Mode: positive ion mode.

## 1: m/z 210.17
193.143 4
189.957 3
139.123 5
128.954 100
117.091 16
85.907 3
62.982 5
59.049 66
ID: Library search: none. No confident formula. Eluted at 13.0 min.

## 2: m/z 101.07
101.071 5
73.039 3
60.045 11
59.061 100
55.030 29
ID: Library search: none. No confident formula. By mass alone: 60.045 C2H6NO+, 59.061 C2H7N2+, 55.030 C2H3N2+. Eluted at 13.0 min.

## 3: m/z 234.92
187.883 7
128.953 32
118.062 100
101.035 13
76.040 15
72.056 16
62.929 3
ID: Likely inorganic or metal-containing ion. This scan alone may not settle the call. Eluted at 13.0 min.

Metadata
Source: Homo sapiens
Mass spectrometer: Q Exactive
Extract: chloroform/methanol/water (1:3:1)
Clinical group: resistant hypertension patients
Smoking: NonSmoker
Material: urine
Method: pHILIC, Q Exactive, positive mode MS/MS
Project: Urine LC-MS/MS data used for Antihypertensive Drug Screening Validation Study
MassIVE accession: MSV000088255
